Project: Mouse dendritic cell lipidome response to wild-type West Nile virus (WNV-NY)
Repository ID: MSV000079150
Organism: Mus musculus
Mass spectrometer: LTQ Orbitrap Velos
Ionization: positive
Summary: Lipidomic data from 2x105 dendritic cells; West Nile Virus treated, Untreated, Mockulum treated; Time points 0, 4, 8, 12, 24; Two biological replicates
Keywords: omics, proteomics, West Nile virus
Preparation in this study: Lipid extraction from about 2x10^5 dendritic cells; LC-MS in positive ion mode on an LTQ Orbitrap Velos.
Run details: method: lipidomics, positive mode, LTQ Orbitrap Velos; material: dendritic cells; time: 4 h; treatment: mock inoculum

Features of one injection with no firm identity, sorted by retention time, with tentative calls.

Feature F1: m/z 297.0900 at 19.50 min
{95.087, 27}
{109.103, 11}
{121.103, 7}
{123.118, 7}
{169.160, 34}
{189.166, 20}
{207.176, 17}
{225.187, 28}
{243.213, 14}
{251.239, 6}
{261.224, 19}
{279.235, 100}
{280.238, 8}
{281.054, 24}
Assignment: Fragments with one fitting formula: 121.103 C9H13+, 109.103 C8H13+, 95.087 C7H11+.

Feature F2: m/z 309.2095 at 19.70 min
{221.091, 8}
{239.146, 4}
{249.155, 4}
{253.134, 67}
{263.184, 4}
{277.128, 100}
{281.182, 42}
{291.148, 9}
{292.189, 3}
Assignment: The ion is C18H29O4+. This scan alone may not settle the call. Some main peaks are unassigned, so the spectrum may be mixed.

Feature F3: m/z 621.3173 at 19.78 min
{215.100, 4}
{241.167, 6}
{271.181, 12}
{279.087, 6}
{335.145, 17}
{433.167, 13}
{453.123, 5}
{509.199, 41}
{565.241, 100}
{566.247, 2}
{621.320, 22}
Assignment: The ion is C33H51O7P2+. This scan alone may not settle the call. Some main peaks are unassigned, so the spectrum may be mixed.

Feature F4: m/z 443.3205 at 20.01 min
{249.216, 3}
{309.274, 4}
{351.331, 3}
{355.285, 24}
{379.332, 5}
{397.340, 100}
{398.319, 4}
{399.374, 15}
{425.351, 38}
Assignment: The ion is C28H43O4+. This scan alone may not settle the call. Some main peaks are unassigned, so the spectrum may be mixed.

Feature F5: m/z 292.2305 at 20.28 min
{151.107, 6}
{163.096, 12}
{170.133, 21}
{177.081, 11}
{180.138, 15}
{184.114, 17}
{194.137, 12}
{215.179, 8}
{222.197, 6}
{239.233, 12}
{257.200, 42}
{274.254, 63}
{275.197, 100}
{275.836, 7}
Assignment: The ion is C18H30NO2+. This scan alone may not settle the call. Some main peaks are unassigned, so the spectrum may be mixed.

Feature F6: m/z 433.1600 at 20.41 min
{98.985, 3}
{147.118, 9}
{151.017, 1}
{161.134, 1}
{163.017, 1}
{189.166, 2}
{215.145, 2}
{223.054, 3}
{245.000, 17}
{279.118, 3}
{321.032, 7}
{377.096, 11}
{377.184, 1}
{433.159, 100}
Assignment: Fragments with one fitting formula: 161.134 C12H17+, 147.118 C11H15+.

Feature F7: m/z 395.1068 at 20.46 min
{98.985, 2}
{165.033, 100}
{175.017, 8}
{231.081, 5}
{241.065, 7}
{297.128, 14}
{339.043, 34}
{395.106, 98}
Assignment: Formula candidates: C19H20N2NaO4S+ (score 0.08, explains 97%). Precursor loses C4H8 to 339.043, H3PO4 to 297.128.

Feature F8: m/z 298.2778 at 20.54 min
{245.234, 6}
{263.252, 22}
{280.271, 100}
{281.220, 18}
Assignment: Best ion formula, uncertain: C18H36NO2+.

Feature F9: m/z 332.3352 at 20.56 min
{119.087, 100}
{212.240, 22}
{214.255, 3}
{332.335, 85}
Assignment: Likely dodecyl-[(4-ethylphenyl)methyl]-dimethylazanium, CCCCCCCCCCCC[N+](C)(C)Cc1ccc(CC)cc1 or a close isomer (C23H42N, [M]+). Estimated probability 0.72.
Candidates for C23H42N [M]+, with the chance of each: 0.72 dodecyl-[(4-ethylphenyl)methyl]-dimethylazanium, CCCCCCCCCCCC[N+](C)(C)Cc1ccc(CC)cc1 | 0.28 other

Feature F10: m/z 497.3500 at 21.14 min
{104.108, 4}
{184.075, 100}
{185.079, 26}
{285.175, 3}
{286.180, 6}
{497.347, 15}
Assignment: Best ion formula, uncertain: C24H51NO7P+. The selected precursor is its M+1 isotope peak. Estimated probability 0.53.

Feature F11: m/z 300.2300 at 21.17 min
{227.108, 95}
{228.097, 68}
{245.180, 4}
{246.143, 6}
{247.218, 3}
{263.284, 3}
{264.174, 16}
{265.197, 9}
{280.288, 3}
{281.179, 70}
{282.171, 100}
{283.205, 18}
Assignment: The ion is C18H31NNaO+. This ion alone may not settle the call. Some main peaks are unassigned, so the spectrum may be mixed.

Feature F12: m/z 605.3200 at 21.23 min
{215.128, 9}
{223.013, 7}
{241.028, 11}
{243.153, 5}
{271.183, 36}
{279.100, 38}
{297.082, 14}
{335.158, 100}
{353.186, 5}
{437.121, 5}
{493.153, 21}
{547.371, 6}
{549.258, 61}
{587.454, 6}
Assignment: [M+H]+ of C33H50O6P2, probably Bis (2,4-di-tert-butylphenyl) pentaerythritol diphosphite, CC(C)(C)c1ccc(OP2OCC3(CO2)COP(Oc2ccc(C(C)(C)C)cc2C(C)(C)C)OC3)c(C(C)(C)C)c1. This scan alone may not settle the call. Estimated probability 0.73.
Candidates for C33H50O6P2 [M+H]+, with the chance of each: 0.73 Bis (2,4-di-tert-butylphenyl) pentaerythritol diphosphite, CC(C)(C)c1ccc(OP2OCC3(CO2)COP(Oc2ccc(C(C)(C)C)cc2C(C)(C)C)OC3)c(C(C)(C)C)c1 | 0.27 other

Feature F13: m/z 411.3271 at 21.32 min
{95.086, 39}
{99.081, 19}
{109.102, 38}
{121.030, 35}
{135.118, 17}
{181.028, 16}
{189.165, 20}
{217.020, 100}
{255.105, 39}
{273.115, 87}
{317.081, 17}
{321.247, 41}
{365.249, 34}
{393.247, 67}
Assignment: Fragments with one fitting formula: 109.102 C8H13+, 95.086 C7H11+.

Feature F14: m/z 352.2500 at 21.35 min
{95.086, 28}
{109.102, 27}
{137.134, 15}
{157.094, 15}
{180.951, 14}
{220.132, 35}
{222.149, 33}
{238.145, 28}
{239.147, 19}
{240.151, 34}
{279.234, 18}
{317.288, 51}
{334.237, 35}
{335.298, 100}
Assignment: Fragments with one fitting formula: 137.134 C10H17+, 109.102 C8H13+, 95.086 C7H11+.

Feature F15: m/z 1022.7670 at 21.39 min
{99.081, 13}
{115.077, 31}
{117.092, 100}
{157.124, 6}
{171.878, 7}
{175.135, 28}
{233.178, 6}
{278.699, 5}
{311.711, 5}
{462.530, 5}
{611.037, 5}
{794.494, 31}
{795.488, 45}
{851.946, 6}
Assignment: [M+NH4]+ of C51H104O18; best candidate, uncertain: CC(O)COC(C)COC(C)COC(C)COC(C)COC(C)COC(C)COC(C)COC(C)COC(C)COC(C)COC(C)COC(C)COC(C)COC(C)COC(C)COC(C)CO. This scan alone may not settle the call. Estimated probability 0.51.
Candidates for C51H104O18 [M+NH4]+, with the chance of each: 0.51 CC(O)COC(C)COC(C)COC(C)COC(C)COC(C)COC(C)COC(C)COC(C)COC(C)COC(C)COC(C)COC(C)COC(C)COC(C)COC(C)COC(C)CO | 0.49 other

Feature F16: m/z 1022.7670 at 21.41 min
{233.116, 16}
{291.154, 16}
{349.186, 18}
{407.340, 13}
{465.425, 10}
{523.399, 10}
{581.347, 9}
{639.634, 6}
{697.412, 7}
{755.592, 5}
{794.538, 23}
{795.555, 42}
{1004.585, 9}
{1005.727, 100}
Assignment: Best ion formula, uncertain: C51H108NO18+. This scan alone may not settle the call.

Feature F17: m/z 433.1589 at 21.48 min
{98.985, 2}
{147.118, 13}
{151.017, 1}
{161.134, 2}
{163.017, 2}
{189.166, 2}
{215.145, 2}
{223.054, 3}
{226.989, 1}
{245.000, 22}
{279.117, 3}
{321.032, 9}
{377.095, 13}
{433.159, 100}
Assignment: Precursor loses C4H8 to 377.095. Fragments with one fitting formula: 161.134 C12H17+, 147.118 C11H15+.

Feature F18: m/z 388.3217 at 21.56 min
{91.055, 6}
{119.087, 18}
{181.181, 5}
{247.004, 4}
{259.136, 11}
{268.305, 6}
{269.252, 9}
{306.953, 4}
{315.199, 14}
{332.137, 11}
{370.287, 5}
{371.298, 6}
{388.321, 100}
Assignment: Precursor loses NH3 to 371.298. Fragments with one fitting formula: 119.087 C9H11+, 91.055 C7H7+.

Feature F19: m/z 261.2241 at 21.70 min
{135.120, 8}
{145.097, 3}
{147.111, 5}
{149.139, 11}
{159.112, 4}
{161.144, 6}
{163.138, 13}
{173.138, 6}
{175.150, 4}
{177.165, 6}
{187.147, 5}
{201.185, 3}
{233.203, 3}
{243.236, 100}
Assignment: The ion is C18H29O+. This scan alone may not settle the call. Some main peaks are unassigned, so the spectrum may be mixed.

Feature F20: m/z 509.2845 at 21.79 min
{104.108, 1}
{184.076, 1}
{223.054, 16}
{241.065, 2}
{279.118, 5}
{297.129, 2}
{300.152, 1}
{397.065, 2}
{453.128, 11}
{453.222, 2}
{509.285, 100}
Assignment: C29H43NaO4P+; most likely C29H43O4P as [M+Na]+. No structure assigned. This ion alone may not settle the call. Estimated probability 0.82.

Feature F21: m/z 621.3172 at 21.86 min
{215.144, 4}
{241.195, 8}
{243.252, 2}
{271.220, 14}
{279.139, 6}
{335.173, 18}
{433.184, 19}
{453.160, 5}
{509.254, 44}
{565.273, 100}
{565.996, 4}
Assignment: The ion is C33H51O7P2+. This scan alone may not settle the call. Some main peaks are unassigned, so the spectrum may be mixed.

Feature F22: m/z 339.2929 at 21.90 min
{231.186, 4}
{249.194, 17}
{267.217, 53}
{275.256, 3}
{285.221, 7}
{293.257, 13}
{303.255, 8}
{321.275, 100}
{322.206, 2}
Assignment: The ion is C21H39O3+. This scan alone may not settle the call. Some main peaks are unassigned, so the spectrum may be mixed.

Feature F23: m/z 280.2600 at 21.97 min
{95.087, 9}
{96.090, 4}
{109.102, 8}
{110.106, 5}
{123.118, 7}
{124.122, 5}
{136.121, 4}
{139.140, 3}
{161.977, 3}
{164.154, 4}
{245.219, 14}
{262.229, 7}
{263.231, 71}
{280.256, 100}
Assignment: Not annotated.

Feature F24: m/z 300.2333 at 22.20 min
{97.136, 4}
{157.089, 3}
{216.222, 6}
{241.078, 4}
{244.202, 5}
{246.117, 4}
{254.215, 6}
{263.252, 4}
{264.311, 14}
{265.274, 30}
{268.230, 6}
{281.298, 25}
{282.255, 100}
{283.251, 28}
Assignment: The ion is C18H31NNaO+. This ion alone may not settle the call. Some main peaks are unassigned, so the spectrum may be mixed.

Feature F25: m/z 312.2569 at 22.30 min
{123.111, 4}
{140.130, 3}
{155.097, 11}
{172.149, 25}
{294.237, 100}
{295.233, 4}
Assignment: The ion is C18H34NO3+. This scan alone may not settle the call. Some main peaks are unassigned, so the spectrum may be mixed.

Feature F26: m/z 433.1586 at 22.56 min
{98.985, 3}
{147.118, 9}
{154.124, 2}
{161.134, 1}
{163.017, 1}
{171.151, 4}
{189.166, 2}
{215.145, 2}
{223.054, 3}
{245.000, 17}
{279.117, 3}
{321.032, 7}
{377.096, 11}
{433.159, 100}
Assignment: Precursor loses C4H8 to 377.096. Fragments with one fitting formula: 161.134 C12H17+, 147.118 C11H15+.

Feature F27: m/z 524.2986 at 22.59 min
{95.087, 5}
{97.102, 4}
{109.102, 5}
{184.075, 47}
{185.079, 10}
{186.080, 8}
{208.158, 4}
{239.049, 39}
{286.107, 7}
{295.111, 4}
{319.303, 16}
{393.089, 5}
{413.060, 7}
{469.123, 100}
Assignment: Fragments with one fitting formula: 109.102 C8H13+, 95.087 C7H11+.

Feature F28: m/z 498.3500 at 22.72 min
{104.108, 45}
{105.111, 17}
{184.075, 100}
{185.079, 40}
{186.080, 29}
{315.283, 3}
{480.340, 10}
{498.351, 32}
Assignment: Best ion formula, uncertain: C24H51NO7P+. The selected precursor is its M+2 isotope peak. Estimated probability 0.60.

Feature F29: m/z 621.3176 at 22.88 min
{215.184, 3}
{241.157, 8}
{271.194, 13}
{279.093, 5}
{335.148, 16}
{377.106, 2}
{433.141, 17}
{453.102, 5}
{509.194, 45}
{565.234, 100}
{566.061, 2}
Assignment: The ion is C33H51O7P2+. This scan alone may not settle the call.
